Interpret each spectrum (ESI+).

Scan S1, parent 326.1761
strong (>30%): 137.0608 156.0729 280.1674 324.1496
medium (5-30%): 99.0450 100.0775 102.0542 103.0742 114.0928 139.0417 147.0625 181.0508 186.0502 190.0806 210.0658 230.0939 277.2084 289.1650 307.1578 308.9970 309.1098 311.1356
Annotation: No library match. No formula scored well. By mass alone: 102.0542 C4H8NO2+. Elutes at 107 s.

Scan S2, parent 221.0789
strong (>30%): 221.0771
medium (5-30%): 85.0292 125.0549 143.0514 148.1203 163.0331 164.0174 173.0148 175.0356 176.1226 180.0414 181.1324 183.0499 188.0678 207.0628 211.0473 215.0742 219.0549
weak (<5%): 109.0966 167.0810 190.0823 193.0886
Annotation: Best ion formula, uncertain: C10H14NaO4+. This scan alone may not settle the call. Elutes at 108 s.

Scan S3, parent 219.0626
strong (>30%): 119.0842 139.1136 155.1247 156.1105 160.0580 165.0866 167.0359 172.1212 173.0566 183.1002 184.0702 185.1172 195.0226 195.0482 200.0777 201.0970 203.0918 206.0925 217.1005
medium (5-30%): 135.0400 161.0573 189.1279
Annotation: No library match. No formula scored well. Neutral losses: CH2O2 to 173.0566. Elutes at 111 s.

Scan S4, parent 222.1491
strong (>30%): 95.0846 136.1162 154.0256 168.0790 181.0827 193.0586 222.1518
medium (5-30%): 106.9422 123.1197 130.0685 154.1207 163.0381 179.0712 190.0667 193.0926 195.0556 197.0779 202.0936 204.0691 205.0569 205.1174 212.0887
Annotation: Ion formula C13H20NO2+; adduct and structure open. This scan alone may not settle the call. Elutes at 113 s.

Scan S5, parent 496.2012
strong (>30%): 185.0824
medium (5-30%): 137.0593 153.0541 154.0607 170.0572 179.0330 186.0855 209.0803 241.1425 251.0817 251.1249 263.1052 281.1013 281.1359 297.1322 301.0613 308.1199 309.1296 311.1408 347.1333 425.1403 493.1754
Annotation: Best ion formula, uncertain: C20H34NO13+. Elutes at 112 s.
Peak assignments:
347.1333 C15H23O9+
297.1322 C15H21O6+
263.1052 C18H15O2+
241.1425 C13H21O4+
209.0803 C11H13O4+
185.0824 C12H11NO+•
179.0330 C9H7O4+
170.0572 C8H10O4+•
153.0541 C8H9O3+
137.0593 C8H9O2+

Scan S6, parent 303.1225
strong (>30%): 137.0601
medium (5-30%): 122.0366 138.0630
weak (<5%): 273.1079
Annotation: Best ion formula, uncertain: C17H19O5+. This scan alone may not settle the call. Elutes at 106 s.
Peak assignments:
137.0601 C8H9O2+

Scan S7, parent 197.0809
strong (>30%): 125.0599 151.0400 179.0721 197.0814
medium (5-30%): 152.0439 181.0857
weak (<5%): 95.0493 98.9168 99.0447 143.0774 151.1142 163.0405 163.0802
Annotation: Ion formula C10H13O4+; adduct and structure open. This scan alone may not settle the call. Elutes at 111 s.

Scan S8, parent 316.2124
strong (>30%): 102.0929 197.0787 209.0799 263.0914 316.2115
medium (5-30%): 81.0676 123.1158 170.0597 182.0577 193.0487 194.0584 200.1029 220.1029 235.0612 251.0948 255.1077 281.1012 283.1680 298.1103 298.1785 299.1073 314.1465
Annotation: Best ion formula, uncertain: C16H30NO5+. This scan alone may not settle the call. Much of the strong signal is not assigned to this ion. Elutes at 113 s.

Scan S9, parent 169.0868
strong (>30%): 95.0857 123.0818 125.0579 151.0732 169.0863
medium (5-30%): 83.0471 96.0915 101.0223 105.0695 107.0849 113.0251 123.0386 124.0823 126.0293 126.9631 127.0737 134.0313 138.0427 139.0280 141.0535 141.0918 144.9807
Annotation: Ion formula C9H13O3+; adduct and structure open. This scan alone may not settle the call. Elutes at 112 s.

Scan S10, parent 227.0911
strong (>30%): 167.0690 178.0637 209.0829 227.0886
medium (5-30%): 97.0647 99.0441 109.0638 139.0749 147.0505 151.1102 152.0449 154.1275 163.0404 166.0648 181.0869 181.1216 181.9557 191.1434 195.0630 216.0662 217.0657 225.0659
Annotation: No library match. No formula scored well. Neutral losses: C2H4O2 to 167.0690. By mass alone: 152.0449 C6H6N3O2+, 99.0441 C5H7O2+, 97.0647 C6H9O+. Elutes at 117 s.

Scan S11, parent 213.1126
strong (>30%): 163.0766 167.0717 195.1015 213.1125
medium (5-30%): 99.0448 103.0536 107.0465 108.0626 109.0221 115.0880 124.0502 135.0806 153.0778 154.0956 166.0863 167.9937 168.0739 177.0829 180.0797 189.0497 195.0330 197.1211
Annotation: Ion formula C11H17O4+; adduct and structure open. This scan alone may not settle the call. Elutes at 119 s.

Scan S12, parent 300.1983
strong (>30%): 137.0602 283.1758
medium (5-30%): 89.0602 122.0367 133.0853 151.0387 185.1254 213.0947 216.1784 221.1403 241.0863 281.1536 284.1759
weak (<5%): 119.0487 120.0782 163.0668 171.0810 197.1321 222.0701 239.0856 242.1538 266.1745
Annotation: Best ion formula, uncertain: C16H30NO2S+. This scan alone may not settle the call. Elutes at 101 s.
Peak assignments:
216.1784 C12H26NS+ (C4H4O2 lost)
213.0947 C11H17O2S+ (C5H13N lost)
137.0602 C8H9O2+
119.0487 C8H7O+

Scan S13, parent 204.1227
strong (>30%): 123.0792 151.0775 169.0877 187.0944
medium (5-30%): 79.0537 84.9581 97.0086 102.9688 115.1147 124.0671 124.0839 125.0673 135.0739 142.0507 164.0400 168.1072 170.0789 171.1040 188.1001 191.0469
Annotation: Ion formula C9H18NO4+; adduct and structure open. This scan alone may not settle the call. Elutes at 112 s.

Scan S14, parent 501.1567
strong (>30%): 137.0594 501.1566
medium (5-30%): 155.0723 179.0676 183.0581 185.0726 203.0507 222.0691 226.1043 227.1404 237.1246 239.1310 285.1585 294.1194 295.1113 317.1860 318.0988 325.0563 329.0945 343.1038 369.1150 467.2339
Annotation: Best ion formula, uncertain: C20H30NaO13+. This scan alone may not settle the call. Elutes at 104 s.

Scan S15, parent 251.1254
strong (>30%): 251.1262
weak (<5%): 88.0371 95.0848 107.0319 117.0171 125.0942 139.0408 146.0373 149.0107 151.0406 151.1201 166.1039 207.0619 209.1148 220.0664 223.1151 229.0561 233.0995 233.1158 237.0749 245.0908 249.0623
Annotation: Best ion formula, uncertain: C12H20NaO4+. Elutes at 104 s.

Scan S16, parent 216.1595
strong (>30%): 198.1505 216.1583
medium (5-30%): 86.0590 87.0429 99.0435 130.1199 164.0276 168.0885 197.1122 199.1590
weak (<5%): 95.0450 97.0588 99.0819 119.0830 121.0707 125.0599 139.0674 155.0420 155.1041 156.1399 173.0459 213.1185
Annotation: C11H22NO3+; most likely C11H21NO3 as [M+H]+. No structure assigned. Elutes at 118 s.

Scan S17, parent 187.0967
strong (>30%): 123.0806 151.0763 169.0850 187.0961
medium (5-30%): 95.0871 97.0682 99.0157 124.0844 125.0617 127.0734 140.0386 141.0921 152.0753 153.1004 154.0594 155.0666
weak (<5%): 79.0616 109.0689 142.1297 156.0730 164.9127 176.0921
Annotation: Ion formula C9H15O4+; adduct and structure open. This scan alone may not settle the call. Elutes at 113 s.

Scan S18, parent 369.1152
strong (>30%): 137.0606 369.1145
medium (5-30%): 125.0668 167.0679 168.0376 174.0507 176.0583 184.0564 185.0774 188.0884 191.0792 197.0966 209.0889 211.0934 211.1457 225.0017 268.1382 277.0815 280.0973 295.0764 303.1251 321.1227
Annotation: Best ion formula, uncertain: C15H22NaO9+. This scan alone may not settle the call. Elutes at 101 s.

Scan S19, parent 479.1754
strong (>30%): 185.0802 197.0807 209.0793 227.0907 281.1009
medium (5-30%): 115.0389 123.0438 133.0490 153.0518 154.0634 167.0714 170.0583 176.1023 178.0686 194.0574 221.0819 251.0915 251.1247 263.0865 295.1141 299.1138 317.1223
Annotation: [M+H]+ of C20H30O13; probably Kelampayoside A, COc1cc(OC2OC(COC3OCC(O)(CO)C3O)C(O)C(O)C2O)cc(OC)c1OC or a near isomer. Elutes at 114 s.
Peak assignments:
317.1223 C14H21O8+
281.1009 C14H17O6+
251.0915 C13H15O5+
227.0907 C11H15O5+
197.0807 C10H13O4+
194.0574 C10H10O4+•
185.0802 C9H13O4+
133.0490 C5H9O4+
123.0438 C7H7O2+
115.0389 C5H7O3+
Candidates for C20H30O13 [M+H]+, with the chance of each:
Kelampayoside A, COc1cc(OC2OC(COC3OCC(O)(CO)C3O)C(O)C(O)C2O)cc(OC)c1OC: 23%
COc1cc(OC2OC(COC3OCC(O)C(O)C3O)C(O)C(O)C2O)cc(OC)c1OC: 3%
other: 74%

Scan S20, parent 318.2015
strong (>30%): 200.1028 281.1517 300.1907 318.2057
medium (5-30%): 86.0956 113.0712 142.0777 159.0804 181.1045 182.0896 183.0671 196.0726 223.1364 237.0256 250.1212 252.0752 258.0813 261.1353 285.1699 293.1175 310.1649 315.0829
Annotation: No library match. No formula scored well. Neutral losses: H2O to 300.1907. By mass alone: 113.0712 C5H9N2O+, 86.0956 C5H12N+. Possible markers: 86.0956 (leucine or isoleucine immonium). Elutes at 105 s.

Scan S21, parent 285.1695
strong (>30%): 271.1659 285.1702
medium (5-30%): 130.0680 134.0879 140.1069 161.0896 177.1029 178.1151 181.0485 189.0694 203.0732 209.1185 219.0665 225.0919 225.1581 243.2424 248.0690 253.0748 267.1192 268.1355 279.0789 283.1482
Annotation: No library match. No formula scored well. By mass alone: 140.1069 C8H14NO+. Elutes at 99 s.

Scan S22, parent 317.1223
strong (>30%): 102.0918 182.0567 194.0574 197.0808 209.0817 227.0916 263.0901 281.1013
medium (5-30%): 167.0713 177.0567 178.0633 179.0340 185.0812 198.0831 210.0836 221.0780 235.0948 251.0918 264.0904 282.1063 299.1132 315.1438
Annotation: Ion formula C14H21O8+; adduct and structure open. This scan alone may not settle the call. Elutes at 118 s.
Peak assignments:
299.1132 C14H19O7+ (H2O lost)
281.1013 C14H17O6+ (2 H2O lost)
263.0901 C14H15O5+ (3 H2O lost)
251.0918 C13H15O5+ (CH6O3 lost)
227.0916 C11H15O5+ (C3H6O3 lost)
197.0808 C10H13O4+
194.0574 C10H10O4+•
185.0812 C9H13O4+
182.0567 C9H10O4+•
